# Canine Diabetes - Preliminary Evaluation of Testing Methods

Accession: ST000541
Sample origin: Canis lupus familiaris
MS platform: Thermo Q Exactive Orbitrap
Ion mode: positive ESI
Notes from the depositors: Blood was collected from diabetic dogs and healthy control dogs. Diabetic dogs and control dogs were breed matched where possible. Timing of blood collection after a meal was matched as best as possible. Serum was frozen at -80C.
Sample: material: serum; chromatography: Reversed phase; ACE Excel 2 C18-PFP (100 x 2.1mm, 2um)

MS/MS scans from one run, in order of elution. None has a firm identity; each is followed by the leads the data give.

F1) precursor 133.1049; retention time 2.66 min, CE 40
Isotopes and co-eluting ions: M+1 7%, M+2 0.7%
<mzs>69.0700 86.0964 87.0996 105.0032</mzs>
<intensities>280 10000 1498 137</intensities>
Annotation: Likely formula C6H13NO2 ([M+H]+, ion C6H14NO2+). What was isolated is the M+1 isotope of that ion.

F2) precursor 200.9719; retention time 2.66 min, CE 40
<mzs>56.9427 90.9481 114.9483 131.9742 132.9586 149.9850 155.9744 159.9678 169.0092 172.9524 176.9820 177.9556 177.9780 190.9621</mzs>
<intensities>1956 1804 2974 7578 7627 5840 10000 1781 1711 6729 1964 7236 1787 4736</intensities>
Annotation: Reads as inorganic or metal-containing ion.

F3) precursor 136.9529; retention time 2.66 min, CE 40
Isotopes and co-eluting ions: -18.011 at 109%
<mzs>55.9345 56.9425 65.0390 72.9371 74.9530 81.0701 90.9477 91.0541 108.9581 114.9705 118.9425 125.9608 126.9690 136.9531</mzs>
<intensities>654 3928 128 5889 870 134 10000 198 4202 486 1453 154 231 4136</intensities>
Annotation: Reads as inorganic or metal-containing ion.

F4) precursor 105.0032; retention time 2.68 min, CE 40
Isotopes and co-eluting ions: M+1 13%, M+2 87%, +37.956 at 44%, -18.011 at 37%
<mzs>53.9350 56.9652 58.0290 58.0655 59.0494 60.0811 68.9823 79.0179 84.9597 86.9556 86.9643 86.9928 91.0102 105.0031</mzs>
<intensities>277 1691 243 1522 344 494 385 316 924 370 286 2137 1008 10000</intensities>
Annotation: Precursor loses H2O to 86.9928, 2 H2O to 68.9823. No confident formula. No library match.

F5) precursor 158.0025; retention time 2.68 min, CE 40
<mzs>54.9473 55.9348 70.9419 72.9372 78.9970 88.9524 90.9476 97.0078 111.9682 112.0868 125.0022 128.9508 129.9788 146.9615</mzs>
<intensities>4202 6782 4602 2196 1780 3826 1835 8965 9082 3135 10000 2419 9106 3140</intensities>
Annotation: Reads as inorganic or metal-containing ion. The spectrum may be mixed.

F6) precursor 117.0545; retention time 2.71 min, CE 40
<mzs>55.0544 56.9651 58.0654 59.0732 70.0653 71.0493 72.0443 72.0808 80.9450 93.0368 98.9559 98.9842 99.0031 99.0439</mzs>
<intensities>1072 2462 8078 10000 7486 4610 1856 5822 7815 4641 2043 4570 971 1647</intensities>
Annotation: Precursor loses CH2O2 to 71.0493. No confident formula. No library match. The spectrum may be mixed.

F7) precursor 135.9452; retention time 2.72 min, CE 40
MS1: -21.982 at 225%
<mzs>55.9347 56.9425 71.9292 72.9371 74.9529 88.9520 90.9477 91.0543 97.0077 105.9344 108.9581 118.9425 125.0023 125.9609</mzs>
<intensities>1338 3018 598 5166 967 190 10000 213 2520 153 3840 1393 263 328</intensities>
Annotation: Reads as inorganic or metal-containing ion.

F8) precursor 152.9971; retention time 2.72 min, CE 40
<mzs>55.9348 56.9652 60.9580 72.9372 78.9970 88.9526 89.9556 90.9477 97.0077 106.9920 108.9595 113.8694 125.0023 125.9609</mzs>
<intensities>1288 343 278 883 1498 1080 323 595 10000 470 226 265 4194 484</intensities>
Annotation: Precursor loses CO to 125.0023. No confident formula. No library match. The spectrum may be mixed.

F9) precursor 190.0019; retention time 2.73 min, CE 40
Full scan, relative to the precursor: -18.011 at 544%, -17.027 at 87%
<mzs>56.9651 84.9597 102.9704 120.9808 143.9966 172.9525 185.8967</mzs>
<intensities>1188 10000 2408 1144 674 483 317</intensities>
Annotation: Reads as inorganic or metal-containing ion.

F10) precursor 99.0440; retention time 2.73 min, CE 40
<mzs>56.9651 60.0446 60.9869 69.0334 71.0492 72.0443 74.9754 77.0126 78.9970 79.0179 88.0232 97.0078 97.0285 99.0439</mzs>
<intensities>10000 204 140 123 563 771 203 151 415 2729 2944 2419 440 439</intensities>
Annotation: Tentative composition C5H7O2+. This ion alone may not settle the call. Some main peaks are unassigned, so the spectrum may be mixed. The spectrum may be mixed.

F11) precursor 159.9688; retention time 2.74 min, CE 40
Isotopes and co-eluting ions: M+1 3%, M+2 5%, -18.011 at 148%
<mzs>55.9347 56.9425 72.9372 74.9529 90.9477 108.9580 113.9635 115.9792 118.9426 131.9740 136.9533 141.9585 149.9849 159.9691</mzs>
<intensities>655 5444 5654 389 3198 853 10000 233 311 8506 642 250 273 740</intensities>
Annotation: Reads as inorganic or metal-containing ion.

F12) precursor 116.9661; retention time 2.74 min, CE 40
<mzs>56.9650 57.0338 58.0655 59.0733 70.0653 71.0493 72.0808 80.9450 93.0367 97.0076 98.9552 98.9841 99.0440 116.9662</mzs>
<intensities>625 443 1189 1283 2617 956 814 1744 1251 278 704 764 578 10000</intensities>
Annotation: Reads as inorganic or metal-containing ion. This scan alone may not settle the call.

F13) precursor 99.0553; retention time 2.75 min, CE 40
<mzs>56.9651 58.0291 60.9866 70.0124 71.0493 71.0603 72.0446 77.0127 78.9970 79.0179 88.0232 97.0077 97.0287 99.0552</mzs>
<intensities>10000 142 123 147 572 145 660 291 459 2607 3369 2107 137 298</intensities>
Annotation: Tentative composition C4H7N2O+. This spectrum alone may not be enough to confirm it. Some main peaks are unassigned, so the spectrum may be mixed. The spectrum may be mixed.

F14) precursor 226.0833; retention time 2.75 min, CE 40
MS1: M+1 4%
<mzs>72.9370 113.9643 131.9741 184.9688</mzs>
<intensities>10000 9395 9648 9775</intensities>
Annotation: Tentative composition C7H17NO5P+. Some main peaks are unassigned, so the spectrum may be mixed.

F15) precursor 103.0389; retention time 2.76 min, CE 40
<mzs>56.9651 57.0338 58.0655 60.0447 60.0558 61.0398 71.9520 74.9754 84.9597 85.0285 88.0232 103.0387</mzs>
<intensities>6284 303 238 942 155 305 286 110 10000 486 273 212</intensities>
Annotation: Tentative composition C4H7O3+. This spectrum alone may not be enough to confirm it. Some main peaks are unassigned, so the spectrum may be mixed. The spectrum may be mixed.

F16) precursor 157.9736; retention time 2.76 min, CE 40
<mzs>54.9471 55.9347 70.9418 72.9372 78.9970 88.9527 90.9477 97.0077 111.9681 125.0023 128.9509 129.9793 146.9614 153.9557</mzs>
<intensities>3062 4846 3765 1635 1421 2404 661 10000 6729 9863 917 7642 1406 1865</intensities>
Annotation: Reads as inorganic or metal-containing ion. The spectrum may be mixed.

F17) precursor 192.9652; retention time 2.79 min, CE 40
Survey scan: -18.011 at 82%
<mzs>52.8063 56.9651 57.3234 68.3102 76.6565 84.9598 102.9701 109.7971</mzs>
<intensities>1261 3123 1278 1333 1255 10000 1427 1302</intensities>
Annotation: Likely calcium adduct ion: CaC3H5O7+.

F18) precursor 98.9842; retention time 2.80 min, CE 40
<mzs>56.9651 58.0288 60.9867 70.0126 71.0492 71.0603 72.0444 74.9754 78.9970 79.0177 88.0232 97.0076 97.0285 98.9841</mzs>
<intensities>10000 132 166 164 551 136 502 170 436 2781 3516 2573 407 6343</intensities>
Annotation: No confident formula. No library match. The spectrum may be mixed.

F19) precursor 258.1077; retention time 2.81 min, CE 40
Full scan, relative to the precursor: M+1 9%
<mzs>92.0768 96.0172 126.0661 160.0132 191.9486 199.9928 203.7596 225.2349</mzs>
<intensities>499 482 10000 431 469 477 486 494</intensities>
<assignment>"" "" "C5H8N3O+" "" "" "" "" ""</assignment>
Annotation: Tentatively 5-Methylcytidine, Cc1cn(C2OC(CO)C(O)C2O)c(=O)nc1N or a related isomer (C10H15N3O5, [M+H]+).
Chance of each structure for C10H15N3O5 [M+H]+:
5-Methylcytidine, Cc1cn(C2OC(CO)C(O)C2O)c(=O)nc1N, p=49%
something else, p=51%

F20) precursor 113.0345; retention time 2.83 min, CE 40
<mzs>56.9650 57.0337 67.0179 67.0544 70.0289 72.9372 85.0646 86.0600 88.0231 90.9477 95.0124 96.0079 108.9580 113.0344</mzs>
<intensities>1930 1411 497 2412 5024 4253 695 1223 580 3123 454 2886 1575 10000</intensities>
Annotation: [M+H]+ of C4H4N2O2; best candidate, uncertain: Uracil, O=c1cc[nH]c(=O)[nH]1. The spectrum may be mixed.

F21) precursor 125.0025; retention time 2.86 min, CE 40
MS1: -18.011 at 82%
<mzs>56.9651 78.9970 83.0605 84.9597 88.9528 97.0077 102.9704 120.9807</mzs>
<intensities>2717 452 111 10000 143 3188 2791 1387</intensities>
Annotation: Reads as inorganic or metal-containing ion.

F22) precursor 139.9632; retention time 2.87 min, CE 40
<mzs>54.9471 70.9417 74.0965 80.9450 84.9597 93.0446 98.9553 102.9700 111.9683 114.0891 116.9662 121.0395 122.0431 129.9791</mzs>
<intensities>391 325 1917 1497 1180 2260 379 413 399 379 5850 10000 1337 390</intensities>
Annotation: Reads as inorganic or metal-containing ion. This scan alone may not settle the call. The spectrum may be mixed.

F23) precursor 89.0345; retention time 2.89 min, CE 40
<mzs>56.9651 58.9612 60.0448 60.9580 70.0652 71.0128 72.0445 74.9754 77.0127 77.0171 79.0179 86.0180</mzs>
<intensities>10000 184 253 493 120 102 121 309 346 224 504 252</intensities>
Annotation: Tentative composition C2H5N2O2+. Some main peaks are unassigned, so the spectrum may be mixed. The spectrum may be mixed.

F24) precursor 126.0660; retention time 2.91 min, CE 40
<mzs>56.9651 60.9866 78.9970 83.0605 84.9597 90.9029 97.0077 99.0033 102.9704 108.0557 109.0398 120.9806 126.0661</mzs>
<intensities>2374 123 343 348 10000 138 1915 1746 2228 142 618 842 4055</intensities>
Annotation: Tentative composition C5H8N3O+. Some main peaks are unassigned, so the spectrum may be mixed. The spectrum may be mixed.

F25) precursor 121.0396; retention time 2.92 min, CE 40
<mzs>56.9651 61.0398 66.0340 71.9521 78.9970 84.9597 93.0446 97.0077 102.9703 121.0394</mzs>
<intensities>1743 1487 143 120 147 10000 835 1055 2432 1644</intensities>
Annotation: Tentative composition C6H5N2O+. Some main peaks are unassigned, so the spectrum may be mixed. The spectrum may be mixed.

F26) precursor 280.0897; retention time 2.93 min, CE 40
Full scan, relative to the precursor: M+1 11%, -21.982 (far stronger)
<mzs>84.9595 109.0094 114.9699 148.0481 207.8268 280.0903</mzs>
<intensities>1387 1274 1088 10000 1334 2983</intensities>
<assignment>"" "" "" "C5H7N3NaO+" "" "precursor"</assignment>
Annotation: Tentatively 5-Methylcytidine, Cc1cn(C2OC(CO)C(O)C2O)c(=O)nc1N or a related isomer (C10H15N3O5, [M+Na]+).
Chance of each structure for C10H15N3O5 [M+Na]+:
5-Methylcytidine, Cc1cn(C2OC(CO)C(O)C2O)c(=O)nc1N, p=48%
something else, p=52%

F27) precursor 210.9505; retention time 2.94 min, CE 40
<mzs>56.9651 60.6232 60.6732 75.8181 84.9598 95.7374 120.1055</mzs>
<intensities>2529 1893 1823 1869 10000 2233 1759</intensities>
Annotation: Reads as inorganic or metal-containing ion. This scan alone may not settle the call. The spectrum may be mixed.

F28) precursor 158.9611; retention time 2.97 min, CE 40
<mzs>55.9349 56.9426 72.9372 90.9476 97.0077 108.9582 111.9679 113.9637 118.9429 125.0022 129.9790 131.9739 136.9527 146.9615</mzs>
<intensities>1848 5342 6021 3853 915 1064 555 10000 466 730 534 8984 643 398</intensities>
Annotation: Reads as inorganic or metal-containing ion.

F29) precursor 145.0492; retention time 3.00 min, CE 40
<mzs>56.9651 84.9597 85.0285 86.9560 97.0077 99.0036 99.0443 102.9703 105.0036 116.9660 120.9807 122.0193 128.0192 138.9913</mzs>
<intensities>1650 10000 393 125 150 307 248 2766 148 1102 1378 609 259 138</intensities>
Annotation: Tentative composition C6H9O4+. Some main peaks are unassigned, so the spectrum may be mixed. The spectrum may be mixed.
